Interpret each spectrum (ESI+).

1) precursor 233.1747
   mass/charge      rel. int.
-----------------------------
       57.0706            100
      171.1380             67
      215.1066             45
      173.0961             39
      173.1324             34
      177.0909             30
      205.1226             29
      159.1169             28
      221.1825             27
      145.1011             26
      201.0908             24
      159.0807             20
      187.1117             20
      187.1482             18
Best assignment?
C12H25O4+; most likely C12H24O4 as [M+H]+. No structure assigned. Retention 8.2 min.

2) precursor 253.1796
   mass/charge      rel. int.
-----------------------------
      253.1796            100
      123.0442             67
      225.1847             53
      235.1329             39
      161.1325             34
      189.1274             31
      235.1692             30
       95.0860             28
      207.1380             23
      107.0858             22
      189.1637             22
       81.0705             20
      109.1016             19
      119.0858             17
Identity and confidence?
C15H25O3+; most likely C15H24O3 as [M+H]+. No structure assigned. Retention 8.2 min.
Peaks: m/z 81.0705 C6H9+; m/z 95.0860 C7H11+; m/z 107.0858 C8H11+; m/z 109.1016 C8H13+; m/z 119.0858 C9H11+; m/z 123.0442 C7H7O2+; m/z 161.1325 C12H17+; m/z 189.1274 C13H17O+; m/z 189.1637 C14H21+; m/z 207.1380 C13H19O2+; m/z 225.1847 C14H25O2+; m/z 235.1692 C15H23O2+; m/z 253.1796 C15H25O3+ precursor

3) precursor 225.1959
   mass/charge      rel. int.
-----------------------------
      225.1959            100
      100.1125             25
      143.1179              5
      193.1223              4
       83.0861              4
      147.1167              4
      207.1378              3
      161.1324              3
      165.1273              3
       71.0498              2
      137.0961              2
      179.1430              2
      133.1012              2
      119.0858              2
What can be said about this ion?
[M+H]+ of C13H24N2O; probably Dicyclohexylurea, O=C(NC1CCCCC1)NC1CCCCC1 or a near isomer. Retention 8.2 min.
Peaks: m/z 71.0498 C4H7O+; m/z 83.0861 C6H11+; m/z 100.1125 C6H14N+; m/z 119.0858 C9H11+; m/z 133.1012 C10H13+; m/z 137.0961 C9H13O+; m/z 143.1179 C7H15N2O+; m/z 147.1167 C11H15+; m/z 161.1324 C12H17+; m/z 165.1273 C11H17O+; m/z 179.1430 C12H19O+; m/z 225.1959 C13H25N2O+ precursor
Structure candidates for C13H24N2O [M+H]+, most likely first: Dicyclohexylurea, O=C(NC1CCCCC1)NC1CCCCC1: 45%; other: 55%

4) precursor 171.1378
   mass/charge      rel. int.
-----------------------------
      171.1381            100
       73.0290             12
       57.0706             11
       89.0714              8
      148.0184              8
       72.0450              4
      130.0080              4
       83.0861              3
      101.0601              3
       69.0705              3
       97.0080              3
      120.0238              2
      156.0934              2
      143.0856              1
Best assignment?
C10H19O2+; most likely C10H18O2 as [M+H]+. No structure assigned. Retention 8.2 min.
Peaks: m/z 57.0706 C4H9+; m/z 69.0705 C5H9+; m/z 73.0290 C3H5O2+; m/z 83.0861 C6H11+; m/z 101.0601 C5H9O2+; m/z 171.1381 C10H19O2+ precursor

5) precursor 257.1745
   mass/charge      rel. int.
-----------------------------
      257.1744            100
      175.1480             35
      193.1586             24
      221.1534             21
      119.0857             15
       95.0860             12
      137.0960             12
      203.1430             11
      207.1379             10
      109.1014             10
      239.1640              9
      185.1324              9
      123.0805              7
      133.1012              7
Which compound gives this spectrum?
C14H25O4+; most likely C14H24O4 as [M+H]+. No structure assigned. Class: Fatty Acyls. Retention 8.3 min.
Peaks: m/z 95.0860 C7H11+; m/z 109.1014 C8H13+; m/z 119.0857 C9H11+; m/z 123.0805 C8H11O+; m/z 133.1012 C10H13+; m/z 137.0960 C9H13O+; m/z 175.1480 C13H19+; m/z 185.1324 C14H17+; m/z 193.1586 C13H21O+; m/z 203.1430 C14H19O+; m/z 207.1379 C13H19O2+; m/z 221.1534 C14H21O2+; m/z 239.1640 C14H23O3+; m/z 257.1744 C14H25O4+ precursor

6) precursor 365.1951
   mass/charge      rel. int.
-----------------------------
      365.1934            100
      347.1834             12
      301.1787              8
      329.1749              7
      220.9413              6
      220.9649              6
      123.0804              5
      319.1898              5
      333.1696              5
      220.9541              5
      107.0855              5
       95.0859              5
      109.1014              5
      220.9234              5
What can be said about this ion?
Losses from the precursor: CH4O to 333.1696, 2 H2O to 329.1749, CH2O2 to 319.1898, CH2O2 + H2O to 301.1787. Fragments with one fitting formula: 123.0804 C8H11O+, 109.1014 C8H13+, 107.0855 C8H11+, 95.0859 C7H11+. Retention 8.4 min.

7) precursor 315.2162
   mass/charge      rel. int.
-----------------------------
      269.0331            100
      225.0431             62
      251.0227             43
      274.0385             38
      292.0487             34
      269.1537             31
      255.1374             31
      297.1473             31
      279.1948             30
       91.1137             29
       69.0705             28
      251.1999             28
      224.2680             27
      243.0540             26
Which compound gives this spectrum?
Tentative composition C17H31O5+. Much of the strong signal is not assigned to this ion. Retention 8.4 min.

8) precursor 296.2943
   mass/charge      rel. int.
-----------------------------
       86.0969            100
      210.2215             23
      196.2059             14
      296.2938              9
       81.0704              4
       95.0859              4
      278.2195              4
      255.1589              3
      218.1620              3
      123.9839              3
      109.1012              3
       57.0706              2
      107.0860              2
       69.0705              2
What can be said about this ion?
C19H38NO+; most likely C19H37NO as [M+H]+. No structure assigned. Retention 8.5 min.
Peaks: m/z 86.0969 C5H12N+; m/z 196.2059 C13H26N+; m/z 210.2215 C14H28N+; m/z 296.2938 C19H38NO+ precursor

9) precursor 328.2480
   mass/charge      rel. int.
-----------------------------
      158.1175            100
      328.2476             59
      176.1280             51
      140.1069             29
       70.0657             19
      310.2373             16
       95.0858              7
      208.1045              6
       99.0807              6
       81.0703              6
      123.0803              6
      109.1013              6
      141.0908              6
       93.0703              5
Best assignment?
[M+H]+ of C18H33NO4; probably CC(C)CC1NC(=O)CCCCCCCC(C)OC(=O)CC1O or a near isomer. Retention 8.5 min.
Peaks: m/z 70.0657 C4H8N+; m/z 81.0703 C6H9+; m/z 93.0703 C7H9+; m/z 95.0858 C7H11+; m/z 99.0807 C6H11O+; m/z 109.1013 C8H13+; m/z 123.0803 C8H11O+; m/z 140.1069 C8H14NO+; m/z 141.0908 C8H13O2+; m/z 158.1175 C8H16NO2+; m/z 176.1280 C8H18NO3+; m/z 310.2373 C18H32NO3+; m/z 328.2476 C18H34NO4+ precursor
Structure candidates for C18H33NO4 [M+H]+, most likely first: CC(C)CC1NC(=O)CCCCCCCC(C)OC(=O)CC1O: 17%; other: 83%

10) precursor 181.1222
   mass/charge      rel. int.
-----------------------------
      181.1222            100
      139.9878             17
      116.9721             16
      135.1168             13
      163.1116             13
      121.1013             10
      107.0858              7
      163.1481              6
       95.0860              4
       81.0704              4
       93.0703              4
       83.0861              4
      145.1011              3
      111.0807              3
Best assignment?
C11H17O2+; most likely C11H16O2 as [M+H]+. No structure assigned. Retention 8.6 min.
Peaks: m/z 81.0704 C6H9+; m/z 83.0861 C6H11+; m/z 93.0703 C7H9+; m/z 95.0860 C7H11+; m/z 107.0858 C8H11+; m/z 111.0807 C7H11O+; m/z 121.1013 C9H13+; m/z 135.1168 C10H15+; m/z 145.1011 C11H13+; m/z 163.1116 C11H15O+; m/z 181.1222 C11H17O2+ precursor
Structure candidates for C11H16O2 [M+H]+, most likely first: Dihydroactinidiolide, CC1(C)CCCC2(C)OC(=O)C=C12: 13%; other: 87%

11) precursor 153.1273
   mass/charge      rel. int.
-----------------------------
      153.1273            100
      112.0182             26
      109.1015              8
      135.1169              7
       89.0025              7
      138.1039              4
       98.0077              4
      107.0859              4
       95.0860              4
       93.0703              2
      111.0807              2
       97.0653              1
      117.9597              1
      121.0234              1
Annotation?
Composition C10H17O+; not identified further. Retention 8.8 min.

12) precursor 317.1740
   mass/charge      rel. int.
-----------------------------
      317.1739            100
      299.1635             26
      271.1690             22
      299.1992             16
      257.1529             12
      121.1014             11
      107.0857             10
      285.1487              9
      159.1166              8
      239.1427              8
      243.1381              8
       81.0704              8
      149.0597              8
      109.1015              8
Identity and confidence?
Composition C19H25O4+; not identified further. Retention 8.9 min.
Peaks: m/z 81.0704 C6H9+; m/z 107.0857 C8H11+; m/z 109.1015 C8H13+; m/z 121.1014 C9H13+; m/z 149.0597 C9H9O2+; m/z 159.1166 C12H15+; m/z 239.1427 C17H19O+; m/z 243.1381 C16H19O2+; m/z 271.1690 C18H23O2+; m/z 285.1487 C18H21O3+; m/z 317.1739 C19H25O4+ precursor

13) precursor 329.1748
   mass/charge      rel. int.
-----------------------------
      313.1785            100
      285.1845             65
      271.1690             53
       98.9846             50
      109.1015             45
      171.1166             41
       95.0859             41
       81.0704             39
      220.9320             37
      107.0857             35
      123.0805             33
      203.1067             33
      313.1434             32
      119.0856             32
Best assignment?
Tentative composition C20H25O4+. Retention 8.9 min.
Peaks: m/z 81.0704 C6H9+; m/z 95.0859 C7H11+; m/z 107.0857 C8H11+; m/z 109.1015 C8H13+; m/z 119.0856 C9H11+; m/z 123.0805 C8H11O+; m/z 171.1166 C13H15+; m/z 203.1067 C13H15O2+; m/z 271.1690 C18H23O2+; m/z 285.1845 C19H25O2+; m/z 313.1434 C19H21O4+

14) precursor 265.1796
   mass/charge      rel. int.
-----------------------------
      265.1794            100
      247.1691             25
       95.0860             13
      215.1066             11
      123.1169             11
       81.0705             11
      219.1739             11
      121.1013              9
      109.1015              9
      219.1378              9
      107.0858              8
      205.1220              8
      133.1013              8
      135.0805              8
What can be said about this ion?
Tentative composition C16H25O3+. Retention 8.9 min.
Peaks: m/z 81.0705 C6H9+; m/z 95.0860 C7H11+; m/z 107.0858 C8H11+; m/z 109.1015 C8H13+; m/z 121.1013 C9H13+; m/z 123.1169 C9H15+; m/z 133.1013 C10H13+; m/z 135.0805 C9H11O+; m/z 205.1220 C13H17O2+; m/z 219.1378 C14H19O2+; m/z 219.1739 C15H23O+; m/z 247.1691 C16H23O2+; m/z 265.1794 C16H25O3+ precursor

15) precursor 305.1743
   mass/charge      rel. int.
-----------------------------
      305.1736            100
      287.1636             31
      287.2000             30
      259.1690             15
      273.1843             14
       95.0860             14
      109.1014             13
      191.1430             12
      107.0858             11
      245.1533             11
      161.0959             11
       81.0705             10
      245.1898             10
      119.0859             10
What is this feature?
Composition C18H25O4+; not identified further. Retention 8.9 min.
Peaks: m/z 81.0705 C6H9+; m/z 95.0860 C7H11+; m/z 107.0858 C8H11+; m/z 109.1014 C8H13+; m/z 119.0859 C9H11+; m/z 161.0959 C11H13O+; m/z 191.1430 C13H19O+; m/z 245.1533 C16H21O2+; m/z 259.1690 C17H23O2+; m/z 305.1736 C18H25O4+ precursor

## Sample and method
Organism listed for the study: Synechococcus and Environmental
Instrument: Q-Exactive HF
Study design: An interlaboratory comparison of dissolved organic matter (DOM) samples analysed by LC-MS/MS in one lab. Samples include environmental and Synechococcus-derived DOM extracts, with dilution or mixing series, plus blanks and a QC mix.
Preparation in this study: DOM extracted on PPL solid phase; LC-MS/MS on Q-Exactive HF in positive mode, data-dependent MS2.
Method: Q-Exactive HF, positive mode, MS2
Title: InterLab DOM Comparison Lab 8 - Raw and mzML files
Keywords: InterLab DOM Samples
MassIVE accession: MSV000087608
